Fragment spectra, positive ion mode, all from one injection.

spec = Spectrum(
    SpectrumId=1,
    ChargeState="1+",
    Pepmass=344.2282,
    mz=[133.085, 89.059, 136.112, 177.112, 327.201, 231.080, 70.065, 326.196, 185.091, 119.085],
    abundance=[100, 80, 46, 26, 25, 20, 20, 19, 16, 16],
    ann=["C6H13O3+", "C4H9O2+", "", "C8H17O4+ (loss of C6H17NO4)", "C14H31O8+ (loss of NH3)", "", "", "", "", "C9H11+"]
)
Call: Ion formula probably C14H34NO8+. Retention 156 s.

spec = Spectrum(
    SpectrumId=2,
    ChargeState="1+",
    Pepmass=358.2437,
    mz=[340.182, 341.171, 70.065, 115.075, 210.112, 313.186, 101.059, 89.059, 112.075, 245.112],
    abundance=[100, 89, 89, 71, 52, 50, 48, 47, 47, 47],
    ann=["", "", "", "C6H11O2+", "", "", "C5H9O2+", "C4H9O2+", "", ""]
)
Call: Ion formula probably C15H36NO8+. This scan alone may not settle the call. Retention 146 s.

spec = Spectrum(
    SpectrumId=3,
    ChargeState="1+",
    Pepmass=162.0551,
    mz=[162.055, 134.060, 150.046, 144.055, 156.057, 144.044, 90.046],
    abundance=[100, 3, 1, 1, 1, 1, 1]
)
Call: Ion C9H8NO2+, likely [M+H]+ of C9H7NO2; structure open. Retention 165 s.

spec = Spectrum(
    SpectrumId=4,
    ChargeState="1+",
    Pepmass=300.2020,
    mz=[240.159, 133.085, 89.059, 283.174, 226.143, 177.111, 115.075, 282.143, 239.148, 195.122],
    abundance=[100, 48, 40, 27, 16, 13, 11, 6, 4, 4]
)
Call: The ion is C12H30NO7+. Retention 158 s.

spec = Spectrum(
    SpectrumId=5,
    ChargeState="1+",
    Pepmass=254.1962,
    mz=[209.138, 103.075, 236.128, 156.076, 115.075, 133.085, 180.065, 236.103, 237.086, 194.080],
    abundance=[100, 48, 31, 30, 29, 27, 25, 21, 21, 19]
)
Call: Ion C11H28NO5+, likely [M+NH4]+ of C11H24O5; structure open. Retention 154 s.

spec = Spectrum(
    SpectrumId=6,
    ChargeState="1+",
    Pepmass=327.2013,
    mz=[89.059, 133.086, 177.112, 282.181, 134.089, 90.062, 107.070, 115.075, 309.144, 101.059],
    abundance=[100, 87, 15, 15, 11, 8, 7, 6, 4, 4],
    ann=["C4H9O2+", "C6H13O3+ (loss of C8H18O5)", "C8H17O4+ (loss of C6H14O4)", "", "", "", "C4H11O3+", "C6H11O2+", "", ""]
)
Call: [M+H]+ of C14H30O8; probably heptaethylene glycol, OCCOCCOCCOCCOCCOCCOCCO or a near isomer. Retention 154 s.
Candidates for C14H30O8 [M+H]+, with the chance of each: 0.41 heptaethylene glycol, OCCOCCOCCOCCOCCOCCOCCO | 0.59 something else

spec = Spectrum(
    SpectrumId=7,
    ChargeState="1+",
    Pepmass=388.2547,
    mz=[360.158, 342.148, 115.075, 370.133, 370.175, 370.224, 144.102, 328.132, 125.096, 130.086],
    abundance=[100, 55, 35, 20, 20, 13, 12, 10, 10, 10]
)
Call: Ion formula probably C16H38NO9+. This scan alone may not settle the call. Retention 173 s.

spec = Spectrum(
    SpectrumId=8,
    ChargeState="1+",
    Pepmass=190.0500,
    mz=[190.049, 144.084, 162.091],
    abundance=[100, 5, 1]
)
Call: Ion formula probably C10H8NO3+. This scan alone may not settle the call. Retention 145 s.

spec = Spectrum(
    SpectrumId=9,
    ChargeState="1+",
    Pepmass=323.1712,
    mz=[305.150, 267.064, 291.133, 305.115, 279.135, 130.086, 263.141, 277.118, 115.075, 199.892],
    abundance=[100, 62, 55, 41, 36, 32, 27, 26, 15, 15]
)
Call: Low-mass fragments fit 130.086 C6H12NO2+, 115.075 C6H11O2+. No formula scored well. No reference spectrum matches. Retention 151 s.

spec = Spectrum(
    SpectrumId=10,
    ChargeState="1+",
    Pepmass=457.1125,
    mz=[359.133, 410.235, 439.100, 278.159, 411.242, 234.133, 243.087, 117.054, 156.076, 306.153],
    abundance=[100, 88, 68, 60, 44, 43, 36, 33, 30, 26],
    ann=["C17H19N4O5+ (loss of H3PO4)", "", "C17H20N4O8P+ (loss of H2O)", "", "", "", "C12H11N4O2+", "C5H9O3+", "C6H10N3O2+", ""]
)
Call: [M+H]+ of C17H21N4O9P; best candidate, uncertain: flavin mononucleotide, Cc1cc2nc3c(O)nc(=O)nc-3n(CC(O)C(O)C(O)COP(=O)(O)O)c2cc1C. Retention 169 s.
Candidates for C17H21N4O9P [M+H]+, with the chance of each: 0.67 flavin mononucleotide, Cc1cc2nc3c(O)nc(=O)nc-3n(CC(O)C(O)C(O)COP(=O)(O)O)c2cc1C | 0.09 Cc1cc2nc3c(=O)[nH]c(=O)nc-3n(CC(O)C(O)C(CO)OP(=O)(O)O)c2cc1C | 0.08 Cc1ccc2c(nc3c(=O)[nH]c(=O)nc-3n2CC(O)C(O)C(O)COP(=O)(O)O)c1C | 0.06 Cc1cc2nc3c(=O)[nH]c(=O)nc-3n(CC(O)C(OP(=O)(O)O)C(O)CO)c2cc1C | 0.10 something else

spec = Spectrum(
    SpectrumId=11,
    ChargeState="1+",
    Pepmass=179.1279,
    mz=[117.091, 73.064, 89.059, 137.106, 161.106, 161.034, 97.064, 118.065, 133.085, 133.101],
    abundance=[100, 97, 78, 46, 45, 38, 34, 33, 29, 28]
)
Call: [M+H]+ of C8H18O4; a weak lead is 2-[2-(2-Ethoxyethoxy)ethoxy]ethanol, CCOCCOCCOCCO or something close to it. Retention 164 s.

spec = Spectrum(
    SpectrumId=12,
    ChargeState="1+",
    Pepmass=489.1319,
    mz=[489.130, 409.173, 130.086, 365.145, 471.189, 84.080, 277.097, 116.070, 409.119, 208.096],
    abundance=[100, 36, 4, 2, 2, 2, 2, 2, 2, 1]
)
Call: Neutral losses: SO3 to 409.173. Low-mass fragments fit 130.086 C6H12NO2+. No formula scored well. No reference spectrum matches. Retention 174 s.

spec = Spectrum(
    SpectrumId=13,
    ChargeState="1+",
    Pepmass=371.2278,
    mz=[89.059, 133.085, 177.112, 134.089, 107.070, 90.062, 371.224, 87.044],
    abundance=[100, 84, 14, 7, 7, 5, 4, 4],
    ann=["C4H9O2+", "C6H13O3+", "C8H17O4+ (loss of C8H18O5)", "", "C4H11O3+", "", "C16H35O9+ (precursor)", ""]
)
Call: [M+H]+ of C16H34O9; best candidate, uncertain: Octaethylene glycol, OCCOCCOCCOCCOCCOCCOCCOCCO. Class: Organooxygen compounds. Retention 172 s.
Candidates for C16H34O9 [M+H]+, with the chance of each: 0.57 Octaethylene glycol, OCCOCCOCCOCCOCCOCCOCCOCCO | 0.43 something else

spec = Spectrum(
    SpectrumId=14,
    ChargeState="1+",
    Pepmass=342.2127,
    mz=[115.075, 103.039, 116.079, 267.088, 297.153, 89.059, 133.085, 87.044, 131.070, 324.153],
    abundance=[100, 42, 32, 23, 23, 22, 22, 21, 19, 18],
    ann=["C6H11O2+", "C4H7O3+", "", "", "C12H25O8+ (loss of C2H7N)", "C4H9O2+", "C6H13O3+", "C4H7O2+", "C6H11O3+", ""]
)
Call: Ion formula probably C14H32NO8+. Retention 161 s.

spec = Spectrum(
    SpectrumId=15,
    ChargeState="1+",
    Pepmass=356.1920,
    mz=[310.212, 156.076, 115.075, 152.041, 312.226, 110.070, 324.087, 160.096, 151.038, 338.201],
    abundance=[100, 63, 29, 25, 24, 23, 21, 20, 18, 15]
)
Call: Ion formula probably C14H30NO9+. This scan alone may not settle the call. Retention 163 s.

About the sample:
Source given for the study: environmental samples
MS platform: LTQ Orbitrap Elite
Material: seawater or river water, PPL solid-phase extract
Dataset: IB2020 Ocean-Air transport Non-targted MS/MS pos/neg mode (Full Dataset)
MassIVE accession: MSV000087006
